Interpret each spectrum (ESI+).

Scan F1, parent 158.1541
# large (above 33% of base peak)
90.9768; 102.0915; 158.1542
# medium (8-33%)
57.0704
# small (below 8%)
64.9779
Ion C9H20NO+, likely [M+H]+ of C9H19NO; structure open. RT = 9.0 min

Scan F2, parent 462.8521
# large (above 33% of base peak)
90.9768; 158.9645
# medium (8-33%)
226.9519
Reads as salt cluster ion (C4H8O10Cl2Na6K+). Estimated probability 0.87. RT = 9.0 min

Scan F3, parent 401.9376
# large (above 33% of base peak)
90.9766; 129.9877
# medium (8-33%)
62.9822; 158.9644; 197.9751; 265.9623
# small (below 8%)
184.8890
Likely inorganic or metal-containing ion. Estimated probability 0.80. RT = 9.1 min

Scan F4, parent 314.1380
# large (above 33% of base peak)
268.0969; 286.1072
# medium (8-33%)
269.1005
[M+H]+ of C18H19NO4, probably Coumarin 314, CCOC(=O)c1cc2cc3c4c(c2oc1=O)CCCN4CCC3. Estimated probability 0.87. RT = 9.1 min.
Peak formulas, by exact mass: 286.1072: C16H16NO4+ loss of C2H4; 268.0969: C16H14NO3+ loss of C2H6O
Chance of each structure for C18H19NO4 [M+H]+: Coumarin 314, CCOC(=O)c1cc2cc3c4c(c2oc1=O)CCCN4CCC3, p=87%; not listed, p=13%

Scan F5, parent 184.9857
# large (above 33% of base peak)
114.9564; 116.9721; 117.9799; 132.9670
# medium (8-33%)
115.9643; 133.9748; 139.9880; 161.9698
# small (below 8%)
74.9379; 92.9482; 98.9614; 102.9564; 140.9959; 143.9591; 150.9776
Likely inorganic or metal-containing ion. Estimated probability 0.80. RT = 9.1 min

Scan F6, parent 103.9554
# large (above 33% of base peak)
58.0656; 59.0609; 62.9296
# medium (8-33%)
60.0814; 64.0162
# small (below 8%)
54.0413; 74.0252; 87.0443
No annotation. RT = 9.1 min

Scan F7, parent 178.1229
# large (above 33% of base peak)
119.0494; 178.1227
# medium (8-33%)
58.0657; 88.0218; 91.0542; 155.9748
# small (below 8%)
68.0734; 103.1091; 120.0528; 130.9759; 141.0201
The ion is C11H16NO+. A better scan would help confirm this. Estimated probability 0.92. RT = 9.1 min.
Peak formulas, by exact mass: 178.1227: precursor; 119.0494: C8H7O+ loss of C3H9N; 91.0542: C7H7+ loss of C4H9NO; 58.0657: C3H8N+
Chance of each structure for C11H16NO [M]+: (2-formylphenyl)methyl-trimethylazanium, C[N+](C)(C)Cc1ccccc1C=O, p=23%; trimethyl(phenacyl)azanium, C[N+](C)(C)CC(=O)c1ccccc1, p=15%; (3-formylphenyl)methyl-trimethylazanium, C[N+](C)(C)Cc1cccc(C=O)c1, p=8%; (4-formylphenyl)methyl-trimethylazanium, C[N+](C)(C)Cc1ccc(C=O)cc1, p=4%; not listed, p=50%

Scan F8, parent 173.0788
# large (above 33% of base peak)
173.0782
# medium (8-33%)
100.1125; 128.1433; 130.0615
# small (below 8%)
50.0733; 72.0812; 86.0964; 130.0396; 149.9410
Unassigned. RT = 9.1 min

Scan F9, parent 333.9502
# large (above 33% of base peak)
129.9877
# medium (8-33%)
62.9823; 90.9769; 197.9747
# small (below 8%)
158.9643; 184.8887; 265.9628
Likely inorganic or metal-containing ion. Estimated probability 0.80. RT = 9.1 min

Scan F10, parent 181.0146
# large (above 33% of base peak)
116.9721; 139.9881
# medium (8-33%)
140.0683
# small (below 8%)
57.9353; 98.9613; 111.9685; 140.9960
Likely inorganic or metal-containing ion. Estimated probability 0.80. RT = 9.1 min

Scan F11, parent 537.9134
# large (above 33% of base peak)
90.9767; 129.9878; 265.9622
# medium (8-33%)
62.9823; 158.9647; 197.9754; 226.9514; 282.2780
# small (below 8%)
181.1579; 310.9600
Likely inorganic or metal-containing ion. Estimated probability 0.80. RT = 9.1 min

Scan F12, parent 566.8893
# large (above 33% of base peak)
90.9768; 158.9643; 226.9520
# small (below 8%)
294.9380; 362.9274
Likely inorganic or metal-containing ion. Estimated probability 0.80. RT = 9.1 min

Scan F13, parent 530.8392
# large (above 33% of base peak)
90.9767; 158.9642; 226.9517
Reads as salt cluster ion (C5H9O12Cl2Na7K+). Estimated probability 0.85. RT = 9.1 min

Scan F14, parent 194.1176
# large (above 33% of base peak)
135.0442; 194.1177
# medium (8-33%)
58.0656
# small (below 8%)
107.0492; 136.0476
Tentatively (4-carboxyphenyl)methyl-trimethylazanium, C[N+](C)(C)Cc1ccc(C(=O)O)cc1 (C11H16NO2, [M]+). Estimated probability 0.58. RT = 9.1 min.
Peak formulas, by exact mass: 194.1177: precursor; 135.0442: C8H7O2+ loss of C3H9N; 107.0492: C7H7O+ loss of C4H9NO; 58.0656: C3H8N+
Chance of each structure for C11H16NO2 [M]+: (4-carboxyphenyl)methyl-trimethylazanium, C[N+](C)(C)Cc1ccc(C(=O)O)cc1, p=58%; (3-carboxyphenyl)methyl-trimethylazanium, C[N+](C)(C)Cc1cccc(C(=O)O)c1, p=6%; not listed, p=36%

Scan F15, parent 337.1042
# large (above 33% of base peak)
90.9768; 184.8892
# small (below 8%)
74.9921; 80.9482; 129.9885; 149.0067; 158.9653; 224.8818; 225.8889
The ion is C18H18NaO5+. This ion alone may not settle the call. Some main peaks are unassigned, so the spectrum may be mixed. RT = 9.2 min

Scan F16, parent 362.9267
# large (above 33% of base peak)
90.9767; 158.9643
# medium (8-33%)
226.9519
Reads as salt cluster ion (C5H5O10Na6+). Estimated probability 0.94. RT = 9.2 min

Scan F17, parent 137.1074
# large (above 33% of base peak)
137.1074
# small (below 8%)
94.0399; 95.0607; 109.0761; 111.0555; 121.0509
Ion C8H13N2+, likely [M+H]+ of C8H12N2; structure open. RT = 9.2 min

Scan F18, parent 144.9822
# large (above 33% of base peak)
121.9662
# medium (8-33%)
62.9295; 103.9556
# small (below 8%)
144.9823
Likely inorganic or metal-containing ion. Estimated probability 0.80. RT = 9.2 min

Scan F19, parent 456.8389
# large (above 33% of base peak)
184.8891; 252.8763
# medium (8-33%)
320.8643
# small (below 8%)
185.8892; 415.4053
Likely inorganic or metal-containing ion. Estimated probability 0.80. RT = 9.2 min

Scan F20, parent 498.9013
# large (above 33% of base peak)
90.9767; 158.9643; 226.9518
Reads as salt cluster ion (C7H3O10F6Na6+). Estimated probability 0.96. RT = 9.2 min

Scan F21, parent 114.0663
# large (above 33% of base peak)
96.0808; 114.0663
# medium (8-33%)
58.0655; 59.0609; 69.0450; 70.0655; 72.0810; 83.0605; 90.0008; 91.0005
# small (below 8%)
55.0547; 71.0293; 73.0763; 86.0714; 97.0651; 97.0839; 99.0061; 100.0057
Tentative composition C4H8N3O+. RT = 9.2 min

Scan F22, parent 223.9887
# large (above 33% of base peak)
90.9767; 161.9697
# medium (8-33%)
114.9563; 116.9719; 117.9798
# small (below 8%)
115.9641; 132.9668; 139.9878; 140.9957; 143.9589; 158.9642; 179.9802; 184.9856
Likely inorganic or metal-containing ion. Estimated probability 0.80. RT = 9.2 min

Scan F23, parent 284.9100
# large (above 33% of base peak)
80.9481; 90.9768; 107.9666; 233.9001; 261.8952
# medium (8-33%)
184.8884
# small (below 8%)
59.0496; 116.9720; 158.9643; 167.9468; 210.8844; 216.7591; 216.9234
Likely inorganic or metal-containing ion. Estimated probability 0.80. RT = 9.3 min

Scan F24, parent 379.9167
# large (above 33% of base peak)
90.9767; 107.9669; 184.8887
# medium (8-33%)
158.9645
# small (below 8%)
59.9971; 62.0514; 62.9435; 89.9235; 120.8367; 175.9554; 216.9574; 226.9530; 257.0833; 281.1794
Likely inorganic or metal-containing ion. Estimated probability 0.80. RT = 9.3 min

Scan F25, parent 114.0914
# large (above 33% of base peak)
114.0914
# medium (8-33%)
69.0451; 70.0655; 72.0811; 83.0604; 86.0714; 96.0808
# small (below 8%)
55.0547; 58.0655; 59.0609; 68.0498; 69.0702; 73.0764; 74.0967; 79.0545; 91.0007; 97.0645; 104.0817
Ion C6H12NO+, likely [M+H]+ of C6H11NO; structure open. Estimated probability 0.78. RT = 9.3 min.
Peak formulas, by exact mass: 114.0914: precursor; 97.0645: C6H9O+ loss of NH3; 96.0808: C6H10N+ loss of H2O; 79.0545: C6H7+ loss of H2O + NH3; 72.0811: C4H10N+ loss of C2H2O; 70.0655: C4H8N+ loss of C2H4O; 69.0702: C5H9+ loss of CH3NO; 68.0498: C4H6N+ loss of C2H6O; 58.0655: C3H8N+ loss of C3H4O; 55.0547: C4H7+ loss of C2H5NO
Chance of each structure for C6H11NO [M+H]+: Caprolactam, OC1=NCCCCC1, p=25%; 3-iminohexan-2-one, CCCC(=N)C(C)=O, p=6%; not listed, p=69%
